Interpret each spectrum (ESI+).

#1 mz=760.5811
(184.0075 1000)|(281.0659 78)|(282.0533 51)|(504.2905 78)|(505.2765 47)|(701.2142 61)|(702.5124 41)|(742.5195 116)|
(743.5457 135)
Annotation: Ion formula probably C42H83NO8P+. Estimated probability 0.55. It comes off at 86.8 min.

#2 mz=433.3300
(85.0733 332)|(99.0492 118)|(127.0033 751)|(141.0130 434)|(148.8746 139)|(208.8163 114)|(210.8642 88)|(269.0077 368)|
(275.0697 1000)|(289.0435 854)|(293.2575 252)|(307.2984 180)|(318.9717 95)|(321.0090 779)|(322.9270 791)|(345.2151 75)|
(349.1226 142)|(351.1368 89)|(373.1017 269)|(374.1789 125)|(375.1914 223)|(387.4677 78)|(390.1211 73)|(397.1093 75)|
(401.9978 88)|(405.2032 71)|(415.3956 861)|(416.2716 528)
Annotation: Ion formula probably C27H45O4+. Some main peaks are unassigned, so the spectrum may be mixed. It comes off at 86.8 min.

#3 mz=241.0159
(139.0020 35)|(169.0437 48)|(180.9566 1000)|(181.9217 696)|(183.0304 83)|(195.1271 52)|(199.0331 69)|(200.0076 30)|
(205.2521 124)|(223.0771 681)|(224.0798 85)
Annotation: Likely inorganic or metal-containing ion. Estimated probability 0.80. It comes off at 86.9 min.

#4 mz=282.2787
(95.0851 79) [C7H11+]|(97.1008 123) [C7H13+]|(100.0754 62) [C5H10NO+]|(109.1009 63) [C8H13+]|(111.0801 46) [C7H11O+]|(111.1166 94) [C8H15+]|(114.0911 107) [C6H12NO+]|(121.1009 64) [C9H13+]|
(123.1167 37) [C9H15+]|(125.0960 44) [C8H13O+]|(125.1324 32) [C9H17+]|(128.1068 76) [C7H14NO+]|(135.1167 100) [C10H15+]|(139.1117 46) [C9H15O+]|(142.1226 54) [C8H16NO+]|(149.1323 99) [C11H17+]|
(153.1272 33) [C10H17O+]|(156.1381 48) [C9H18NO+]|(163.1481 61)|(170.1539 39) [C10H20NO+]|(177.1636 50)|(184.1695 38) [C11H22NO+]|(191.1792 44)|(198.1850 34) [C12H24NO+]|
(226.2162 32) [C14H28NO+]|(247.2419 333) [C18H31+]|(265.2523 301) [C18H33O+]|(282.2789 1000) [C18H36NO+ precursor]
Annotation: Tentatively the lipid FA 18:1 amide (C18H35NO, [M+H]+). Estimated probability 0.61. It comes off at 87.0 min.

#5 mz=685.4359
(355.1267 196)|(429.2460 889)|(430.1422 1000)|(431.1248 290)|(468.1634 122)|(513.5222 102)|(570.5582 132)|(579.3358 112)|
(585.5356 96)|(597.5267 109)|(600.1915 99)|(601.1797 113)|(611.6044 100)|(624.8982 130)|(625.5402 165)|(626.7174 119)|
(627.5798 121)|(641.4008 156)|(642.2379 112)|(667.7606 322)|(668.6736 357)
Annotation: Ion formula probably C42H63NaO4P+. This ion alone may not settle the call. It comes off at 87.2 min.

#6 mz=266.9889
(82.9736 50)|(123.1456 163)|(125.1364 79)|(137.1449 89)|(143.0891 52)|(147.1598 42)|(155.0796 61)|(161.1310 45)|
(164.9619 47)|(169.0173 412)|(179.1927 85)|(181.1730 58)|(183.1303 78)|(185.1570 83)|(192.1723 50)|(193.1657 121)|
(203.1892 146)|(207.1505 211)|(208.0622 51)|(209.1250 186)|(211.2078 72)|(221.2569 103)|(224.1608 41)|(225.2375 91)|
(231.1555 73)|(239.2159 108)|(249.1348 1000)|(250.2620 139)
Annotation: Likely inorganic or metal-containing ion. A better scan would help confirm this. Estimated probability 0.78. It comes off at 87.2 min.

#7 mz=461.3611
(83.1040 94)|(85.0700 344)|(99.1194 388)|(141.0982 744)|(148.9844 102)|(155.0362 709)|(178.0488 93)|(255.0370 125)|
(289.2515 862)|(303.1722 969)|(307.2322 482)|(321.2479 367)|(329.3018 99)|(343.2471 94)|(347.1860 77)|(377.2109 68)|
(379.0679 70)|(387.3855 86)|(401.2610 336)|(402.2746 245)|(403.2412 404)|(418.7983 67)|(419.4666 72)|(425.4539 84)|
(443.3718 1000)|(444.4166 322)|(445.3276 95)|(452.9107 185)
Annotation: Ion formula probably C29H49O4+. Some main peaks are unassigned, so the spectrum may be mixed. It comes off at 87.3 min.

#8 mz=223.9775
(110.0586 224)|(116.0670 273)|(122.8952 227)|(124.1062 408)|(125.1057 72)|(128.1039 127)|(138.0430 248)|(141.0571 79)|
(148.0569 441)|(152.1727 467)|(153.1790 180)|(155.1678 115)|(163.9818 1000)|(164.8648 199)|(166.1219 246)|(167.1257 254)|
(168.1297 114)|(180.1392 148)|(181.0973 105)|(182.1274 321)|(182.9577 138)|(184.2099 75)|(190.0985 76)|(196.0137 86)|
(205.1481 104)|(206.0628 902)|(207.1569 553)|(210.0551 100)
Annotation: No annotation. It comes off at 87.4 min.

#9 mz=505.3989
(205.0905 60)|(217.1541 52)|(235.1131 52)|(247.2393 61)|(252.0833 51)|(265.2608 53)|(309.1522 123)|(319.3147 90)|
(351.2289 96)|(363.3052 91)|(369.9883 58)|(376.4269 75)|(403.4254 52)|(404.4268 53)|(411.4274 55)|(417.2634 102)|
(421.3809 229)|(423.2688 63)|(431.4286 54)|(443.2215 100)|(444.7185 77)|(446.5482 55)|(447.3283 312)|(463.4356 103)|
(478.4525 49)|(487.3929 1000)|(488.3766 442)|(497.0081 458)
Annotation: Ion formula probably C30H53N2O4+. It comes off at 87.5 min.

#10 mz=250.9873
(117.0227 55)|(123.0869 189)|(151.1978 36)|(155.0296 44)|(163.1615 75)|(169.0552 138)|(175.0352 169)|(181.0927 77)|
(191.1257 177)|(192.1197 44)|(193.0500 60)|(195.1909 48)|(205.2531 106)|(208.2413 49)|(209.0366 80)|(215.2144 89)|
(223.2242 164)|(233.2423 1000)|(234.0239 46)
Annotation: Likely inorganic or metal-containing ion. A better scan would help confirm this. Estimated probability 0.78. It comes off at 87.5 min.

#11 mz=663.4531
(439.2021 129) [C26H32O4P+]|(495.2647 1000) [C30H40O4P+]|(551.3273 743) [C34H48O4P+]|(607.3894 204) [C38H56O4P+]
Annotation: [M+H]+ of C42H63O4P; best candidate, uncertain: Tris(2,4-di-tert-butylphenyl)phosphate, CC(C)(C)c1ccc(OP(=O)(Oc2ccc(C(C)(C)C)cc2C(C)(C)C)Oc2ccc(C(C)(C)C)cc2C(C)(C)C)c(C(C)(C)C)c1. Likely class: Organic phosphoric acids and derivatives. Estimated probability 0.54. It comes off at 87.6 min.
Candidates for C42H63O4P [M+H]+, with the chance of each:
  Tris(2,4-di-tert-butylphenyl)phosphate, CC(C)(C)c1ccc(OP(=O)(Oc2ccc(C(C)(C)C)cc2C(C)(C)C)Oc2ccc(C(C)(C)C)cc2C(C)(C)C)c(C(C)(C)C)c1 (0.54)
  tris(3,5-ditert-butylphenyl) phosphate, CC(C)(C)c1cc(OP(=O)(Oc2cc(C(C)(C)C)cc(C(C)(C)C)c2)Oc2cc(C(C)(C)C)cc(C(C)(C)C)c2)cc(C(C)(C)C)c1 (0.04)
  other (0.42)

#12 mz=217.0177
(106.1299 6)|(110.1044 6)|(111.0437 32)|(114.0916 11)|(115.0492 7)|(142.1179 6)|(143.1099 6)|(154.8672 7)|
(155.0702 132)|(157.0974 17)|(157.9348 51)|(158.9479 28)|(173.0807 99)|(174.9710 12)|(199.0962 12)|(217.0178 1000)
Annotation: Low-mass fragments fit 111.0437 C6H7O2+. It comes off at 87.7 min.

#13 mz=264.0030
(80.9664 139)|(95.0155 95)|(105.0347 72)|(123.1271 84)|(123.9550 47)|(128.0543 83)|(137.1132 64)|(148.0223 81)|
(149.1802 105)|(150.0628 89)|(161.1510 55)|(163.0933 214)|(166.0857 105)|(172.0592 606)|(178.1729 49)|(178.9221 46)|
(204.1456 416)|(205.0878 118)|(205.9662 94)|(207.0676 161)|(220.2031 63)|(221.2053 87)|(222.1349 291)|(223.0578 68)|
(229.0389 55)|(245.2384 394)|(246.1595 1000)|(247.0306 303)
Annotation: Likely inorganic or metal-containing ion. A better scan would help confirm this. Estimated probability 0.78. It comes off at 87.7 min.

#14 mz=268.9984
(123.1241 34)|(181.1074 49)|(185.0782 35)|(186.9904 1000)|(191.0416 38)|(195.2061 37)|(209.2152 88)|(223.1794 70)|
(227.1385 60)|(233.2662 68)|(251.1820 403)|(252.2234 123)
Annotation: Likely salt cluster ion: C6H9O6Na4+. A better scan would help confirm this. Estimated probability 0.95. It comes off at 87.7 min.

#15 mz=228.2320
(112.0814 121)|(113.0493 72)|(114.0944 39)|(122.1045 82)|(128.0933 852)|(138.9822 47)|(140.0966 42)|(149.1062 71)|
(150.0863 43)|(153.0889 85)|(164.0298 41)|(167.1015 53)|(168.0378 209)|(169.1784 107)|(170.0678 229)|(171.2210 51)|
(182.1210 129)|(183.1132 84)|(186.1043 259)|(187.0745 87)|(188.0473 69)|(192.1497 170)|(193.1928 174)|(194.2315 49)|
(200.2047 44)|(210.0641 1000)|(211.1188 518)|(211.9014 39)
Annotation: Ion formula probably C14H30NO+. A better scan would help confirm this. It comes off at 87.8 min.

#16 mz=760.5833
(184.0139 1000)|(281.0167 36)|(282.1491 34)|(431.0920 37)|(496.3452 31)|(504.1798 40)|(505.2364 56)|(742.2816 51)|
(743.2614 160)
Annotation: Composition C42H83NO8P+; not identified further. It comes off at 87.8 min.

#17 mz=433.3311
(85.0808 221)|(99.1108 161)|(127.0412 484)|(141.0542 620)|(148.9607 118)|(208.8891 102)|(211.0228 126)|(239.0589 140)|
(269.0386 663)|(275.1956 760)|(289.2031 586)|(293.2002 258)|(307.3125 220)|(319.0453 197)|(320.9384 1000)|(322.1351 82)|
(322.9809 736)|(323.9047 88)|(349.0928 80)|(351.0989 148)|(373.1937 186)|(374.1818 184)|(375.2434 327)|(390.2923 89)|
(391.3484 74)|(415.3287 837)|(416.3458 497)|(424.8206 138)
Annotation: Ion formula probably C27H45O4+. A better scan would help confirm this. Some main peaks are unassigned, so the spectrum may be mixed. It comes off at 87.8 min.

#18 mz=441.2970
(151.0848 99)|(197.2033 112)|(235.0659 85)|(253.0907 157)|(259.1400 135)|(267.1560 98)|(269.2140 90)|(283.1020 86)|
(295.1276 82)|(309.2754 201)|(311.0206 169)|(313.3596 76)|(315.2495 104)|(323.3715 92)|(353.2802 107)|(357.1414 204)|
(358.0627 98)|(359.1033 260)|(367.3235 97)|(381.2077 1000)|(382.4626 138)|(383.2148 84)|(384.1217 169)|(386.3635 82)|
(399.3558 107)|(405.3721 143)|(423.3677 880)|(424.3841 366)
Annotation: Ion formula probably C26H42NaO4+. This ion alone may not settle the call. It comes off at 88.0 min.

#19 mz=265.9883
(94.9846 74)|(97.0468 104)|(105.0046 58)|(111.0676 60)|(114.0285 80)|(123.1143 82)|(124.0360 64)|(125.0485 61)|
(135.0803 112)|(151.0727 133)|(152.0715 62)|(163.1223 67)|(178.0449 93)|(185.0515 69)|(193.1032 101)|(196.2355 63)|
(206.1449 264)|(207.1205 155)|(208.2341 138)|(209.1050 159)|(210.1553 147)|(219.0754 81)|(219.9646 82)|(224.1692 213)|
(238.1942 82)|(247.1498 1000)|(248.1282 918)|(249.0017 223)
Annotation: Likely inorganic or metal-containing ion. A better scan would help confirm this. Estimated probability 0.78. It comes off at 88.1 min.

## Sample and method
Organism: Homo sapiens
MS platform: LTQ Orbitrap Velos
Preparation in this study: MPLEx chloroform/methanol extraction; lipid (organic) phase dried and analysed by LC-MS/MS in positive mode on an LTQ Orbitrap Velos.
Time: 7 hours
Treatment: MERS-CoV expressing RFP infection
Method: lipidomics, positive mode
Material: Calu-3 2B4 cells
Project: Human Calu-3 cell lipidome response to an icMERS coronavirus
